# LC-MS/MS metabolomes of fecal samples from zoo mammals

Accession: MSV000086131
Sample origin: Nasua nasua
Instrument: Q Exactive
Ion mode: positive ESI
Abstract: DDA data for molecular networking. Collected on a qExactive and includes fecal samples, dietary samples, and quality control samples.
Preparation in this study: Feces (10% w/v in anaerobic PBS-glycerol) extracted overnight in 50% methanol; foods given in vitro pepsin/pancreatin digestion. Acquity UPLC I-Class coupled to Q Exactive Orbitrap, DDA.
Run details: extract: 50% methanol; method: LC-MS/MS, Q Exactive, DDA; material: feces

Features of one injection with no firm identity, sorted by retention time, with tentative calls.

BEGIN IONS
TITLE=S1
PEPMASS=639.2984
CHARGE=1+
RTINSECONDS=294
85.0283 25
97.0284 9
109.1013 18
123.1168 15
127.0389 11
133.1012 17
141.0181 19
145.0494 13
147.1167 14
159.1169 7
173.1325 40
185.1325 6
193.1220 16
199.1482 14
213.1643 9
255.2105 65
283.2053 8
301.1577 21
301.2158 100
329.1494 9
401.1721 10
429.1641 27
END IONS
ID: Best ion formula, uncertain: C32H47O13+. Confidence 0.65.
Peak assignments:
- m/z 85.0283 C4H5O2+
- m/z 97.0284 C5H5O2+
- m/z 109.1013 C8H13+
- m/z 123.1168 C9H15+
- m/z 127.0389 C6H7O3+
- m/z 133.1012 C10H13+
- m/z 141.0181 C6H5O4+
- m/z 145.0494 C6H9O4+
- m/z 147.1167 C11H15+
- m/z 159.1169 C12H15+
- m/z 173.1325 C13H17+
- m/z 185.1325 C14H17+
- m/z 193.1220 C12H17O2+
- m/z 199.1482 C15H19+
- m/z 213.1643 C16H21+
- m/z 255.2105 C19H27+
- m/z 283.2053 C20H27O+
- m/z 301.1577 C22H21O+
- m/z 301.2158 C20H29O2+

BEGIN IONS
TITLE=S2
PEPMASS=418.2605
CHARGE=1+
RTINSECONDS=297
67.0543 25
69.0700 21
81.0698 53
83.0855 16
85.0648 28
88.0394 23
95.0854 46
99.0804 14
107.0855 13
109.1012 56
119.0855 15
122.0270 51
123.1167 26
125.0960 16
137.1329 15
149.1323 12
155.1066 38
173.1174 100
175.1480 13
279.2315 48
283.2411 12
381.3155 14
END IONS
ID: Likely formula C21H39NO5S ([M+H]+, ion C21H40NO5S+). Class: Fatty Acyls. Confidence 0.88.
Peak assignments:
- m/z 67.0543 C5H7+
- m/z 69.0700 C5H9+
- m/z 81.0698 C6H9+
- m/z 83.0855 C6H11+
- m/z 85.0648 C5H9O+
- m/z 88.0394 C3H6NO2+
- m/z 95.0854 C7H11+
- m/z 99.0804 C6H11O+
- m/z 107.0855 C8H11+
- m/z 109.1012 C8H13+
- m/z 119.0855 C9H11+
- m/z 122.0270 C3H8NO2S+
- m/z 123.1167 C9H15+
- m/z 125.0960 C8H13O+
- m/z 137.1329 C10H17+
- m/z 149.1323 C11H17+
- m/z 155.1066 C9H15O2+
- m/z 173.1174 C9H17O3+
- m/z 175.1480 C13H19+
- m/z 279.2315 C18H31O2+

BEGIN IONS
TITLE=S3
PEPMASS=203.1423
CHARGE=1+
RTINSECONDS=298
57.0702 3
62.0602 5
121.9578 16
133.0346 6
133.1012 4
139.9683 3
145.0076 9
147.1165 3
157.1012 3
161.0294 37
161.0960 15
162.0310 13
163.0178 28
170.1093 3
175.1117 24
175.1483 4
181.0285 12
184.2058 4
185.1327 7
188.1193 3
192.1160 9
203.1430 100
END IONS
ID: The ion is C14H19O+.

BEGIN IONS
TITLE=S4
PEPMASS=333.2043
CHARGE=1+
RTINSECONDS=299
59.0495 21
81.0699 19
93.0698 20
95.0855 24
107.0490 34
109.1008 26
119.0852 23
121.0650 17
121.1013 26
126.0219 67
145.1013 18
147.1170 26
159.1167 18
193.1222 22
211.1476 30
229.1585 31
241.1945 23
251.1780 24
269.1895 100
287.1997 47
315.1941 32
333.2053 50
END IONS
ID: Best ion formula, uncertain: C20H29O4+. Confidence 0.74.
Peak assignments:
- m/z 59.0495 C3H7O+
- m/z 81.0699 C6H9+
- m/z 93.0698 C7H9+
- m/z 95.0855 C7H11+
- m/z 107.0490 C7H7O+
- m/z 109.1008 C8H13+
- m/z 119.0852 C9H11+
- m/z 121.0650 C8H9O+
- m/z 121.1013 C9H13+
- m/z 145.1013 C11H13+
- m/z 147.1170 C11H15+
- m/z 159.1167 C12H15+
- m/z 193.1222 C12H17O2+
- m/z 211.1476 C16H19+
- m/z 229.1585 C16H21O+
- m/z 241.1945 C18H25+
- m/z 269.1895 C19H25O+
- m/z 287.1997 C19H27O2+
- m/z 315.1941 C20H27O3+
- m/z 333.2053 precursor

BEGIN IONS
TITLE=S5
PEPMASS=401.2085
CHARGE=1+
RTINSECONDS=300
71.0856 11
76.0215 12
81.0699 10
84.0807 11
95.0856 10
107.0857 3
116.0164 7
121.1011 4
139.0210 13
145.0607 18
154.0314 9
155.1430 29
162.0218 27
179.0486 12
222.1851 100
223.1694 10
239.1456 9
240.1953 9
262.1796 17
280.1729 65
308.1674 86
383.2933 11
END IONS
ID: Likely formula C19H32N2O5S ([M+H]+, ion C19H33N2O5S+). Class: Carboxylic acids and derivatives. Confidence 0.81.
Peak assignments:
- m/z 71.0856 C5H11+
- m/z 76.0215 C2H6NS+
- m/z 81.0699 C6H9+
- m/z 84.0807 C5H10N+
- m/z 95.0856 C7H11+
- m/z 116.0164 C4H6NOS+
- m/z 121.1011 C9H13+
- m/z 139.0210 C7H7OS+
- m/z 145.0607 C5H9N2O3+
- m/z 154.0314 C7H8NOS+
- m/z 155.1430 C10H19O+
- m/z 162.0218 C5H8NO3S+
- m/z 222.1851 C14H24NO+
- m/z 223.1694 C14H23O2+
- m/z 239.1456 C14H23OS+
- m/z 240.1953 C14H26NO2+
- m/z 262.1796 C16H24NO2+
- m/z 280.1729 C16H26NOS+
- m/z 308.1674 C17H26NO2S+

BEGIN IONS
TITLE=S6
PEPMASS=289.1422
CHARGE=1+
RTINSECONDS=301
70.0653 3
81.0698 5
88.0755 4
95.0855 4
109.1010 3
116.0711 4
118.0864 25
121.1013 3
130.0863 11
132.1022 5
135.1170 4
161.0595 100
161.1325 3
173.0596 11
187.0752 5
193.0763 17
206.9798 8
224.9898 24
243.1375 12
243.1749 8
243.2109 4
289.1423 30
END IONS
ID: Losses from the precursor: CH2O2 to 243.1375. Small ions: 130.0863 C6H12NO2+, 118.0864 C5H12NO2+. No confident formula. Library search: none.

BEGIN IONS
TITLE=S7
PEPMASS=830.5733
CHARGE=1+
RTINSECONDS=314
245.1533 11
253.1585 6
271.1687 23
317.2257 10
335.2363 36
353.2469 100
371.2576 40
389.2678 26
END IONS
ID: [2M+NH4]+ of C24H38O5; probably 3-Dehydrocholic acid, CC(CCC(=O)O)C1CCC2C3C(O)CC4CC(=O)CCC4(C)C3CC(O)C12C or a near isomer. Class: Steroids and steroid derivatives. This ion alone may not settle the call. Confidence 0.77.
Peak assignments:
- m/z 245.1533 C16H21O2+
- m/z 253.1585 C18H21O+
- m/z 271.1687 C18H23O2+
- m/z 317.2257 C24H29+
- m/z 335.2363 C24H31O+
- m/z 353.2469 C24H33O2+
- m/z 371.2576 C24H35O3+
- m/z 389.2678 C24H37O4+

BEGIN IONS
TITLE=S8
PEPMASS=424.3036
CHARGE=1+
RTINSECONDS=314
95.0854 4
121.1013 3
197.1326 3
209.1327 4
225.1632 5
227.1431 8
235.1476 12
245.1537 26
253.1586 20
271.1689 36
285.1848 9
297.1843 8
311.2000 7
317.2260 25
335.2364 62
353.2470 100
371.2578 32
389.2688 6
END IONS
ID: Tentatively 7-Ketodeoxycholic acid, CC(CCC(=O)O)C1CCC2C3C(=O)CC4CC(O)CCC4(C)C3CC(O)C12C (C24H38O5, [M+NH4]+). Class: Steroids and steroid derivatives. Confidence 0.66.
Peak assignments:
- m/z 95.0854 C7H11+
- m/z 209.1327 C16H17+
- m/z 225.1632 C17H21+
- m/z 227.1431 C16H19O+
- m/z 311.2000 C21H27O2+
- m/z 335.2364 C24H31O+
- m/z 353.2470 C24H33O2+
- m/z 371.2578 C24H35O3+
- m/z 389.2688 C24H37O4+
Ranked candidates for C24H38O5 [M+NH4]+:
- 0.66 7-Ketodeoxycholic acid, CC(CCC(=O)O)C1CCC2C3C(=O)CC4CC(O)CCC4(C)C3CC(O)C12C
- 0.34 other

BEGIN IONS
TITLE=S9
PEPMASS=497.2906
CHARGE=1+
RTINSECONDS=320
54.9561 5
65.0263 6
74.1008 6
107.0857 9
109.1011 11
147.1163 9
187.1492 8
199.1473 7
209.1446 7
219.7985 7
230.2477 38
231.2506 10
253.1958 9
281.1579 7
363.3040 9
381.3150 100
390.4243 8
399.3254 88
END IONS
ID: Likely formula C27H44O6S ([M+H]+, ion C27H45O6S+).

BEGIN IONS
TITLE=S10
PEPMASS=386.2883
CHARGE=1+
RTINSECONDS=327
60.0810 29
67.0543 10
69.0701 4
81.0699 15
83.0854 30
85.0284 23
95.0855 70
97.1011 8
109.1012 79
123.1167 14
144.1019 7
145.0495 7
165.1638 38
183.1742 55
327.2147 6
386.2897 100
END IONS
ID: Likely formula C21H39NO5 ([M+H]+, ion C21H40NO5+). Confidence 0.83.
Peak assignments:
- m/z 60.0810 C3H10N+
- m/z 67.0543 C5H7+
- m/z 69.0701 C5H9+
- m/z 81.0699 C6H9+
- m/z 83.0854 C6H11+
- m/z 85.0284 C4H5O2+
- m/z 95.0855 C7H11+
- m/z 97.1011 C7H13+
- m/z 109.1012 C8H13+
- m/z 123.1167 C9H15+
- m/z 144.1019 C7H14NO2+
- m/z 145.0495 C6H9O4+
- m/z 165.1638 C12H21+
- m/z 183.1742 C12H23O+
- m/z 386.2897 precursor

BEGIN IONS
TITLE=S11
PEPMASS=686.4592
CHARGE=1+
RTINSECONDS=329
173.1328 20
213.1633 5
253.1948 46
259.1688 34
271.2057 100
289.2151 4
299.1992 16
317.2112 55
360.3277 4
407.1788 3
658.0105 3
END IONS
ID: Best ion formula, uncertain: C40H64NO8+. Confidence 0.75.
Peak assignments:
- m/z 173.1328 C13H17+
- m/z 213.1633 C16H21+
- m/z 253.1948 C19H25+
- m/z 259.1688 C17H23O2+
- m/z 271.2057 C19H27O+
- m/z 289.2151 C19H29O2+
- m/z 299.1992 C20H27O2+
- m/z 317.2112 C20H29O3+

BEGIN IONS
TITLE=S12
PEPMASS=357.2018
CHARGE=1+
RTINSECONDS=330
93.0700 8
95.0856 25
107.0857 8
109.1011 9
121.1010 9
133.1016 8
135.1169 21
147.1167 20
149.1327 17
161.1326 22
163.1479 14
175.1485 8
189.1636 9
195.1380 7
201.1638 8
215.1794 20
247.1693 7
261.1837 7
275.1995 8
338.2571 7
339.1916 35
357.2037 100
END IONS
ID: Likely formula C20H30O4 ([M+Na]+, ion C20H30NaO4+). Confidence 0.75.
Peak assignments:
- m/z 93.0700 C7H9+
- m/z 95.0856 C7H11+
- m/z 107.0857 C8H11+
- m/z 109.1011 C8H13+
- m/z 121.1010 C9H13+
- m/z 133.1016 C10H13+
- m/z 135.1169 C10H15+
- m/z 147.1167 C11H15+
- m/z 149.1327 C11H17+
- m/z 161.1326 C12H17+
- m/z 163.1479 C12H19+
- m/z 175.1485 C13H19+
- m/z 189.1636 C14H21+
- m/z 195.1380 C12H19O2+
- m/z 201.1638 C15H21+
- m/z 215.1794 C16H23+
- m/z 247.1693 C16H23O2+
- m/z 261.1837 C17H25O2+
- m/z 275.1995 C18H27O2+
- m/z 339.1916 C20H28NaO3+
- m/z 357.2037 precursor

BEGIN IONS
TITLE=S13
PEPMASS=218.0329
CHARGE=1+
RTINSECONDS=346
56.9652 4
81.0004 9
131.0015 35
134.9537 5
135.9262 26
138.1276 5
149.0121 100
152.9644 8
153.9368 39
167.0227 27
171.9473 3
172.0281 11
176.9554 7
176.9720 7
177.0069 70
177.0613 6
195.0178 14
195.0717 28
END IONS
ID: Reads as metal adduct ion. This scan alone may not settle the call. Confidence 0.82.

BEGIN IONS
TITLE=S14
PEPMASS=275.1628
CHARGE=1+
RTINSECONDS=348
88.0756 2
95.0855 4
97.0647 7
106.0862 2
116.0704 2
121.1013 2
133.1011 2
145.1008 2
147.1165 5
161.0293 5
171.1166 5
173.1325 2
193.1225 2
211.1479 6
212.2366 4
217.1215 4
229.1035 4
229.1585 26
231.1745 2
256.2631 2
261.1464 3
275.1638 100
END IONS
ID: Likely formula C17H22O3 ([M+H]+, ion C17H23O3+). Confidence 0.81.
Peak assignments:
- m/z 95.0855 C7H11+
- m/z 97.0647 C6H9O+
- m/z 121.1013 C9H13+
- m/z 133.1011 C10H13+
- m/z 145.1008 C11H13+
- m/z 147.1165 C11H15+
- m/z 171.1166 C13H15+
- m/z 173.1325 C13H17+
- m/z 193.1225 C12H17O2+
- m/z 211.1479 C16H19+
- m/z 217.1215 C14H17O2+
- m/z 229.1585 C16H21O+
- m/z 231.1745 C16H23O+
- m/z 275.1638 precursor
Ranked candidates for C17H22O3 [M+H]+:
- 0.23 CC12CCCC3(OC1=O)C2CC=C1CC(=O)CCC13C
- 0.10 CC12CCC(=O)C=C1CCC1C2=CCCC1(C)C(=O)O
- 0.67 other

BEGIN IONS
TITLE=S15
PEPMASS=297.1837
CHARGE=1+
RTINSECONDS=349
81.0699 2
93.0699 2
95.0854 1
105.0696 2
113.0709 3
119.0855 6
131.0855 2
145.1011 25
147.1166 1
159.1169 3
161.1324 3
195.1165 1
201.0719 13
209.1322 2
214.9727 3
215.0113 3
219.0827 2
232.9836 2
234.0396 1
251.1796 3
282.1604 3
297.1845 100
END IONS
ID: Best ion formula, uncertain: C20H25O2+. Confidence 0.70.
Peak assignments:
- m/z 81.0699 C6H9+
- m/z 93.0699 C7H9+
- m/z 95.0854 C7H11+
- m/z 105.0696 C8H9+
- m/z 119.0855 C9H11+
- m/z 131.0855 C10H11+
- m/z 145.1011 C11H13+
- m/z 147.1166 C11H15+
- m/z 159.1169 C12H15+
- m/z 161.1324 C12H17+
- m/z 195.1165 C15H15+
- m/z 209.1322 C16H17+
- m/z 251.1796 C19H23+
- m/z 282.1604 C19H22O2+•
- m/z 297.1845 precursor
